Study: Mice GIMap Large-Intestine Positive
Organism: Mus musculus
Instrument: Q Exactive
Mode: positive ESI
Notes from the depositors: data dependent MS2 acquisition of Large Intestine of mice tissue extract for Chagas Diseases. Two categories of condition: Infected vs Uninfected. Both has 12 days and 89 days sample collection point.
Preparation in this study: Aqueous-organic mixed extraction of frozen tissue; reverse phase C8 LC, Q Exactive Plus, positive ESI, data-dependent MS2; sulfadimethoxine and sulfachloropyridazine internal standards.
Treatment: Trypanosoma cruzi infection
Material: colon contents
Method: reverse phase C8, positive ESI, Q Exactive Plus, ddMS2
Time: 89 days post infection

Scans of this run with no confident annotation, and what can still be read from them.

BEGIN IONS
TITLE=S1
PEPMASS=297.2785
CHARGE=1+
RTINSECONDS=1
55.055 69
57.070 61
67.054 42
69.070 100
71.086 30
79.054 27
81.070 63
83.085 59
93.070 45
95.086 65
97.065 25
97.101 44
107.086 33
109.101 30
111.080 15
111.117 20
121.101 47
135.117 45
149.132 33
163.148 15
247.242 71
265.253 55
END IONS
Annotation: Tentatively the lipid FA 18:1 methyl ester (C19H36O2, [M+H]+). (p = 0.65).
Peaks:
- 55.055 C4H7+
- 57.070 C4H9+
- 67.054 C5H7+
- 69.070 C5H9+
- 71.086 C5H11+
- 79.054 C6H7+
- 81.070 C6H9+
- 83.085 C6H11+
- 93.070 C7H9+
- 95.086 C7H11+
- 97.065 C6H9O+
- 97.101 C7H13+
- 107.086 C8H11+
- 109.101 C8H13+
- 111.080 C7H11O+
- 111.117 C8H15+
- 121.101 C9H13+
- 135.117 C10H15+
- 149.132 C11H17+
- 163.148 C12H19+
- 247.242 C18H31+ (CH6O2 lost)
- 265.253 C18H33O+ (CH4O lost)

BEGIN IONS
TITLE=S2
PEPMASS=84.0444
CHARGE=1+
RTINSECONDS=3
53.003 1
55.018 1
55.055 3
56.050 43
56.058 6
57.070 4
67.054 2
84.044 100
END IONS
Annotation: Likely formula C4H5NO ([M+H]+, ion C4H6NO+). (p = 0.86).
Peaks:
- 56.050 C3H6N+ (CO lost)
- 84.044 C4H6NO+ precursor

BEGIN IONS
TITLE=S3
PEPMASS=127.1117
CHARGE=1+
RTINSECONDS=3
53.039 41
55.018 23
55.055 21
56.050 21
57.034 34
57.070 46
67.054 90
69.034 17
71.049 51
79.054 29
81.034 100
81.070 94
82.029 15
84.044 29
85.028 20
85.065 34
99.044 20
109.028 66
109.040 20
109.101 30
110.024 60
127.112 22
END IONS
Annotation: Likely formula C8H14O ([M+H]+, ion C8H15O+). (p = 0.92).
Peaks:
- 53.039 C4H5+ (C4H10O lost)
- 55.018 C3H3O+ (C5H12 lost)
- 55.055 C4H7+ (C4H8O lost)
- 57.034 C3H5O+ (C5H10 lost)
- 57.070 C4H9+ (C4H6O lost)
- 67.054 C5H7+ (C3H8O lost)
- 69.034 C4H5O+ (C4H10 lost)
- 71.049 C4H7O+ (C4H8 lost)
- 79.054 C6H7+ (C2H8O lost)
- 81.070 C6H9+ (C2H6O lost)
- 85.065 C5H9O+ (C3H6 lost)
- 109.101 C8H13+ (H2O lost)
- 127.112 C8H15O+ precursor
Candidates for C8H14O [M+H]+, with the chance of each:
- Oct-1-en-3-one, C=CC(=O)CCCCC, p=0.27
- 3-ethenylhex-1-en-3-ol, C=CC(O)(C=C)CCC, p=0.05
- octa-1,5-dien-4-ol, C=CCC(O)C=CCC, p=0.04
- 4-methylhepta-1,6-dien-4-ol, C=CCC(C)(O)CC=C, p=0.04
- none of these, p=0.60

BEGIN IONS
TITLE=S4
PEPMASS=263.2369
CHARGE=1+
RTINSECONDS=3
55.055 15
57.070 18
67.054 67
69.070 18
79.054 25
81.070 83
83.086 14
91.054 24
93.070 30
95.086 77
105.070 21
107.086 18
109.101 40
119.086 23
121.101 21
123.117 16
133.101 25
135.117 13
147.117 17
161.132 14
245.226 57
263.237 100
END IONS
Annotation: Ion formula C18H31O+; adduct and structure open. Likely class: Fatty Acyls. (p = 1.00).
Peaks:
- 55.055 C4H7+
- 57.070 C4H9+
- 67.054 C5H7+
- 69.070 C5H9+
- 79.054 C6H7+
- 81.070 C6H9+
- 83.086 C6H11+
- 91.054 C7H7+
- 93.070 C7H9+
- 95.086 C7H11+
- 105.070 C8H9+
- 107.086 C8H11+
- 109.101 C8H13+
- 119.086 C9H11+
- 121.101 C9H13+
- 123.117 C9H15+
- 133.101 C10H13+
- 135.117 C10H15+
- 147.117 C11H15+
- 161.132 C12H17+
- 245.226 C18H29+ (H2O lost)
- 263.237 C18H31O+ precursor

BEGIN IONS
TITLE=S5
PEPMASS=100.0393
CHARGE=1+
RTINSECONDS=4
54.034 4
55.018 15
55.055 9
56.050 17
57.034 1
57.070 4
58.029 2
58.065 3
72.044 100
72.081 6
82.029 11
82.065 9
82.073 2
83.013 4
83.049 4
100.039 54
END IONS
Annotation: [M+H]+ of C4H5NO2; best candidate, uncertain: Succinimide, O=C1CCC(=O)N1. (p = 0.56).
Peaks:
- 54.034 C3H4N+ (CH2O2 lost)
- 55.018 C3H3O+ (CH3NO lost)
- 56.050 C3H6N+ (CO2 lost)
- 72.044 C3H6NO+ (CO lost)
- 82.029 C4H4NO+ (H2O lost)
- 100.039 C4H6NO2+ precursor
Candidates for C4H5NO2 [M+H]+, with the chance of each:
- Succinimide, O=C1CCC(=O)N1, p=0.56
- 5-iminooxolan-2-one, N=C1CCC(=O)O1, p=0.12
- none of these, p=0.32

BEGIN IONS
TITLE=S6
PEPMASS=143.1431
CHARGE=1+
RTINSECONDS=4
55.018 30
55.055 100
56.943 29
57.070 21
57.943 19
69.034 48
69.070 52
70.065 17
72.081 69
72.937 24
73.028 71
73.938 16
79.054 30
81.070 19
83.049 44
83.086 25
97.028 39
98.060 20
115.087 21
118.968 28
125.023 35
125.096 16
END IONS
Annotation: Small ions: 83.086 C6H11+, 72.081 C4H10N+, 70.065 C4H8N+, 69.070 C5H9+, 57.070 C4H9+, 55.055 C4H7+. Often a marker: 70.065 (proline immonium); isomers are possible.

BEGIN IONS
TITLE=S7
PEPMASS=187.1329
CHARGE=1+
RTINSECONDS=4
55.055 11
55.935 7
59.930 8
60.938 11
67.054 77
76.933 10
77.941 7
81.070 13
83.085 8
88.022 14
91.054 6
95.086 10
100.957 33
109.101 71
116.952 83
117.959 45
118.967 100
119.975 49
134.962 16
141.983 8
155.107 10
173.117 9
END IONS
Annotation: Likely formula C10H18O3 ([M+H]+, ion C10H19O3+). Some main peaks are unassigned, so the spectrum may be mixed.

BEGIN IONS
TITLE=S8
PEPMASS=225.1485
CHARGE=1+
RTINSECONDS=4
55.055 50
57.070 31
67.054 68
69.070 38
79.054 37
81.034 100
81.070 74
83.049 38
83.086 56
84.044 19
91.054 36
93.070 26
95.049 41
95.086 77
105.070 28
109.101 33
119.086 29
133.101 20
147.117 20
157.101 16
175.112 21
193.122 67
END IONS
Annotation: Precursor loses CH4O to 193.122. Small ions: 147.117 C11H15+, 133.101 C10H13+, 119.086 C9H11+, 109.101 C8H13+, 105.070 C8H9+, 95.086 C7H11+, 95.049 C6H7O+, 93.070 C7H9+, 91.054 C7H7+, 83.086 C6H11+, 83.049 C5H7O+, 81.070 C6H9+, 81.034 C5H5O+, 79.054 C6H7+, 69.070 C5H9+, 67.054 C5H7+, 57.070 C4H9+, 55.055 C4H7+. Often a marker: 91.054 (benzyl or tropylium); isomers are possible.

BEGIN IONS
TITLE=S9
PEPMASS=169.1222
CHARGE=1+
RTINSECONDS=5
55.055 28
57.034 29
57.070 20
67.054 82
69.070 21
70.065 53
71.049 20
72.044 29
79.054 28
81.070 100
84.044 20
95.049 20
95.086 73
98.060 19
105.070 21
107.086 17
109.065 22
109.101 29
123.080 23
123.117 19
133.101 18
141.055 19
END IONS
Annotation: Precursor loses 2 H2O to 133.101, CH2O2 to 123.117, C2H6O to 123.080, C2H4O2 to 109.101. Small ions: 123.117 C9H15+, 123.080 C8H11O+, 109.101 C8H13+, 109.065 C7H9O+, 107.086 C8H11+, 98.060 C5H8NO+, 95.086 C7H11+, 95.049 C6H7O+, 81.070 C6H9+, 79.054 C6H7+, 71.049 C4H7O+, 69.070 C5H9+, 67.054 C5H7+, 57.070 C4H9+, 57.034 C3H5O+, 55.055 C4H7+.

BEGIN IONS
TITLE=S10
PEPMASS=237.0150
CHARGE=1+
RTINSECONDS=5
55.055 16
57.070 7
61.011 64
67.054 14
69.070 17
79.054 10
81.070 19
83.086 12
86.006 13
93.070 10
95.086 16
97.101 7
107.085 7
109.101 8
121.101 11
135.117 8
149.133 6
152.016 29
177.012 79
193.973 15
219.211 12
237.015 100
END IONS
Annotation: [M+H]+ of C10H8N2OS2; best candidate, uncertain: 2-(4,5-dihydro-1,3-thiazol-2-yl)-1,3-benzothiazol-6-ol, Oc1ccc2nc(C3=NCCS3)sc2c1. (p = 0.51).
Peaks:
- 61.011 C2H5S+
- 79.054 C6H7+
- 86.006 C3H4NS+
- 152.016 C7H6NOS+ (C3H3NS lost)
- 177.012 C8H5N2OS+ (C2H4S lost)
- 237.015 C10H9N2OS2+ precursor
Candidates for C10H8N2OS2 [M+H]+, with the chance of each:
- 2-(4,5-dihydro-1,3-thiazol-2-yl)-1,3-benzothiazol-6-ol, Oc1ccc2nc(C3=NCCS3)sc2c1, p=0.51
- 2-(4,5-dihydro-1,3-thiazol-2-yl)-1,2-benzothiazol-3-one, O=c1c2ccccc2sn1C1=NCCS1, p=0.04
- 2-(4,5-dihydro-1,3-thiazol-2-yl)-1,3-benzothiazol-4-ol, Oc1cccc2sc(C3=NCCS3)nc12, p=0.04
- none of these, p=0.41

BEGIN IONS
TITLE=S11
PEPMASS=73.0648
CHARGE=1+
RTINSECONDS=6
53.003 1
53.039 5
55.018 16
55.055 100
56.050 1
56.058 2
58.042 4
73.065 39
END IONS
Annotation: Likely formula C4H8O ([M+H]+, ion C4H9O+). (p = 0.92).
Peaks:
- 55.055 C4H7+ (H2O lost)
- 73.065 C4H9O+ precursor
Candidates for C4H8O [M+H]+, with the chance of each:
- Tetrahydrofuran, C1CCOC1, p=0.34
- Butanone, CCC(C)=O, p=0.08
- 2-methylpropanal, CC(C)C=O, p=0.06
- Cyclobutanol, OC1CCC1, p=0.03
- none of these, p=0.49

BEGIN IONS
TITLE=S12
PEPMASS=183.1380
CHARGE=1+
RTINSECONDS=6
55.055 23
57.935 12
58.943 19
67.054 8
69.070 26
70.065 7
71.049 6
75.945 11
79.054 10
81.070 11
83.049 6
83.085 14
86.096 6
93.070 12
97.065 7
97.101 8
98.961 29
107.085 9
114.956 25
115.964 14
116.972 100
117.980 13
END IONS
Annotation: Ion formula C11H19O2+; adduct and structure open. This scan alone may not settle the call. Some main peaks are unassigned, so the spectrum may be mixed.

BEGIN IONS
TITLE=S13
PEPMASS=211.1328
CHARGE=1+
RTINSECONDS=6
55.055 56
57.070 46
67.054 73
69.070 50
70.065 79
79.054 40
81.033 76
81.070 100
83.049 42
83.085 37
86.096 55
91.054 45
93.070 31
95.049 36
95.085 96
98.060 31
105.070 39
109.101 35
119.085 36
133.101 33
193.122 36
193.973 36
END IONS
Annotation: Precursor loses H2O to 193.122. Small ions: 133.101 C10H13+, 119.085 C9H11+, 109.101 C8H13+, 105.070 C8H9+, 95.085 C7H11+, 95.049 C6H7O+, 93.070 C7H9+, 91.054 C7H7+, 86.096 C5H12N+, 83.085 C6H11+, 83.049 C5H7O+, 81.070 C6H9+, 81.033 C5H5O+, 79.054 C6H7+, 69.070 C5H9+, 67.054 C5H7+, 57.070 C4H9+, 55.055 C4H7+. Often a marker: 91.054 (benzyl or tropylium), 86.096 (leucine or isoleucine immonium); isomers are possible.

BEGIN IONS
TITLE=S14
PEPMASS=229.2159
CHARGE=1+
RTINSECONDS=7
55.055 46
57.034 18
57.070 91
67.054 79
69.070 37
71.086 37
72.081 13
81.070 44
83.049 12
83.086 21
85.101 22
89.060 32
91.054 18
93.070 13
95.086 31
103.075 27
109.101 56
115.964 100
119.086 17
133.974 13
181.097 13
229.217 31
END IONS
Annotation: Small ions: 103.075 C5H11O2+, 89.060 C4H9O2+, 85.101 C6H13+, 83.086 C6H11+, 71.086 C5H11+, 69.070 C5H9+, 57.070 C4H9+, 57.034 C3H5O+, 55.055 C4H7+. Often a marker: 89.060 (polyethylene glycol unit); isomers are possible.

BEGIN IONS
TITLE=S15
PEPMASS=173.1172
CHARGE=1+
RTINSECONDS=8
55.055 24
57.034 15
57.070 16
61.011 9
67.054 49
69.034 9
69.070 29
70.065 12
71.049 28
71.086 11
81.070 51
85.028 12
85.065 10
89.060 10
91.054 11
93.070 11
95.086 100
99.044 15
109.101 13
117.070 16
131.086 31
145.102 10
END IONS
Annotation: Precursor loses CH2O2 + H2O to 109.101. Small ions: 109.101 C8H13+, 99.044 C5H7O2+, 95.086 C7H11+, 89.060 C4H9O2+, 85.065 C5H9O+, 85.028 C4H5O2+, 81.070 C6H9+, 71.086 C5H11+, 71.049 C4H7O+, 69.070 C5H9+, 69.034 C4H5O+, 67.054 C5H7+, 57.070 C4H9+, 57.034 C3H5O+, 55.055 C4H7+.

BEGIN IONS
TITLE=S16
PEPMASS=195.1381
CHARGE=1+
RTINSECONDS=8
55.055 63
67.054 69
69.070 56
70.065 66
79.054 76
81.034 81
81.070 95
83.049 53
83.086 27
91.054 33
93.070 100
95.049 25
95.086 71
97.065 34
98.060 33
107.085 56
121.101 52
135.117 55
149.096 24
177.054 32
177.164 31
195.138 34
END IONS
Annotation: Precursor loses C2H6O to 149.096, C2H4O2 to 135.117. Small ions: 149.096 C10H13O+, 135.117 C10H15+, 121.101 C9H13+, 107.085 C8H11+, 97.065 C6H9O+, 95.086 C7H11+, 95.049 C6H7O+, 93.070 C7H9+, 91.054 C7H7+, 83.086 C6H11+, 83.049 C5H7O+, 81.070 C6H9+, 81.034 C5H5O+, 79.054 C6H7+, 69.070 C5H9+, 67.054 C5H7+, 55.055 C4H7+. Often a marker: 91.054 (benzyl or tropylium); isomers are possible.

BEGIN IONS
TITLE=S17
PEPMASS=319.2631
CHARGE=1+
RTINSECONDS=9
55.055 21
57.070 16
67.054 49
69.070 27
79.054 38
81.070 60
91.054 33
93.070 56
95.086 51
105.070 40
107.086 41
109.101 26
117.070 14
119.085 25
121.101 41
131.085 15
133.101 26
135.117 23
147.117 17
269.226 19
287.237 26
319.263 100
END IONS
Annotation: Tentatively the lipid FA 20:3;O methyl ester (C21H36O3, [M+H-H2O]+). (p = 0.74).
Peaks:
- 55.055 C4H7+
- 57.070 C4H9+
- 67.054 C5H7+
- 69.070 C5H9+
- 79.054 C6H7+
- 81.070 C6H9+
- 91.054 C7H7+
- 93.070 C7H9+
- 95.086 C7H11+
- 105.070 C8H9+
- 107.086 C8H11+
- 109.101 C8H13+
- 117.070 C9H9+
- 119.085 C9H11+
- 121.101 C9H13+
- 131.085 C10H11+
- 133.101 C10H13+
- 135.117 C10H15+
- 147.117 C11H15+
- 269.226 C20H29+ (CH6O2 lost)
- 287.237 C20H31O+ (CH4O lost)
- 319.263 C21H35O2+ precursor

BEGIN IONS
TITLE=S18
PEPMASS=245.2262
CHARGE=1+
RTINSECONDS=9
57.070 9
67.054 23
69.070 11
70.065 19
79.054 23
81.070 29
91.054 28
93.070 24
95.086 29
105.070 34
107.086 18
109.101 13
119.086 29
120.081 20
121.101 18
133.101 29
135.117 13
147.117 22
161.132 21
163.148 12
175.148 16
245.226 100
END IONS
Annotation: Small ions: 163.148 C12H19+, 161.132 C12H17+, 147.117 C11H15+, 135.117 C10H15+, 133.101 C10H13+, 121.101 C9H13+, 119.086 C9H11+, 109.101 C8H13+, 107.086 C8H11+, 105.070 C8H9+, 95.086 C7H11+, 93.070 C7H9+, 91.054 C7H7+, 81.070 C6H9+, 79.054 C6H7+, 69.070 C5H9+, 67.054 C5H7+, 57.070 C4H9+. Often a marker: 91.054 (benzyl or tropylium); isomers are possible.

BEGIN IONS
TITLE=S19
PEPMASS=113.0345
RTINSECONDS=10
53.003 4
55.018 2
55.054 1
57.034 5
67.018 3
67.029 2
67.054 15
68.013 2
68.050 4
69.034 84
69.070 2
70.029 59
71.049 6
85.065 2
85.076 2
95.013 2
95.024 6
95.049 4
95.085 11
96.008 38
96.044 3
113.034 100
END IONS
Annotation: [M+H]+ of C4H4N2O2; best candidate, uncertain: Uracil, O=c1cc[nH]c(=O)[nH]1.

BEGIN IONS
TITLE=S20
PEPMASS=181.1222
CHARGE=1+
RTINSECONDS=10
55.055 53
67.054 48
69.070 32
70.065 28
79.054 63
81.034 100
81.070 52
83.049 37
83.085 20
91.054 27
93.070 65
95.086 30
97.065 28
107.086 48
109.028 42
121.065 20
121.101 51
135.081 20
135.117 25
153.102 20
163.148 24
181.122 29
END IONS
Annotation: Precursor loses CH2O2 to 135.117, C2H6O to 135.081, C2H4O2 to 121.101. Small ions: 153.102 C8H13N2O+, 135.117 C10H15+, 135.081 C9H11O+, 121.101 C9H13+, 121.065 C8H9O+, 109.028 C6H5O2+, 107.086 C8H11+, 97.065 C6H9O+, 95.086 C7H11+, 93.070 C7H9+, 91.054 C7H7+, 83.085 C6H11+, 83.049 C5H7O+, 81.070 C6H9+, 81.034 C5H5O+, 79.054 C6H7+, 69.070 C5H9+, 67.054 C5H7+, 55.055 C4H7+. Often a marker: 91.054 (benzyl or tropylium); isomers are possible.

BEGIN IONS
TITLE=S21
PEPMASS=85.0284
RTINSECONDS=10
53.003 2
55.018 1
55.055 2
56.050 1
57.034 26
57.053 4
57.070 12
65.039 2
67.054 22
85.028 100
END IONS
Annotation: Likely formula C4H4O2 ([M+H]+, ion C4H5O2+).

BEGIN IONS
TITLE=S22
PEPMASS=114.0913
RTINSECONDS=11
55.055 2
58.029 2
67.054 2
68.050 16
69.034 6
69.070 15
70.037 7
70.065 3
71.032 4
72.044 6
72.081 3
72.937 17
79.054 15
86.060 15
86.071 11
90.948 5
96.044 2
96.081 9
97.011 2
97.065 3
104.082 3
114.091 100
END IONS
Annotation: [M+H]+ of C6H11NO; best candidate, uncertain: Caprolactam, OC1=NCCCCC1. (p = 0.68).
Peaks:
- 55.055 C4H7+ (C2H5NO lost)
- 58.029 C2H4NO+ (C4H8 lost)
- 67.054 C5H7+ (CH5NO lost)
- 68.050 C4H6N+ (C2H6O lost)
- 69.034 C4H5O+ (C2H7N lost)
- 69.070 C5H9+ (CH3NO lost)
- 70.065 C4H8N+ (C2H4O lost)
- 72.044 C3H6NO+ (C3H6 lost)
- 72.081 C4H10N+ (C2H2O lost)
- 79.054 C6H7+ (H2O + NH3 lost)
- 86.060 C4H8NO+ (C2H4 lost)
- 96.081 C6H10N+ (H2O lost)
- 97.065 C6H9O+ (NH3 lost)
- 114.091 C6H12NO+ precursor
Candidates, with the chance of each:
- Caprolactam, OC1=NCCCCC1 as [M+H]+, p=0.68
- Aminocaproic acid, NCCCCCC(=O)O as [M+H-H2O]+, p=0.04
- none of these, p=0.28
